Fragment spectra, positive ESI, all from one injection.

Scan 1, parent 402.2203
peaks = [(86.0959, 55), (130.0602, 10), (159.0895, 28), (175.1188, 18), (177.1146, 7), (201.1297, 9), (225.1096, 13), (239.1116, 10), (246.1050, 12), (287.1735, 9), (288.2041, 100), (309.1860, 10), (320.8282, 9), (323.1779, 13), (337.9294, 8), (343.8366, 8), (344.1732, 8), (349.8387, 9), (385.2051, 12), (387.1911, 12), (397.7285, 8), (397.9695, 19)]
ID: Low-mass fragments fit 86.0959 C5H12N+. Often a marker: 86.0959 (leucine or isoleucine immonium); isomers are possible. Formula: undetermined. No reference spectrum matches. Elutes at 2.4 min.

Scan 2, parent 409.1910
peaks = [(159.0896, 8, "C10H11N2+"), (188.0705, 72, "C11H10NO2+"), (205.0967, 100, "C11H13N2O2+"), (206.0966, 7, "C15H12N+"), (231.8769, 5), (302.9509, 8), (345.2831, 12)]
ID: [2M+H]+ of C11H12N2O2; best candidate, uncertain: Tryptophan, NC(Cc1c[nH]c2ccccc12)C(=O)O. This ion alone may not settle the call. (p = 0.51). Elutes at 1.4 min.

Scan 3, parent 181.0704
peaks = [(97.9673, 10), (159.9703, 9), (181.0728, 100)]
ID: The ion is C7H9N4O2+. A better scan would help confirm this. Elutes at 1.6 min.

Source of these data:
Sample origin: Homo sapiens
MS platform: maXis
Study: DrugMetabolism
MassIVE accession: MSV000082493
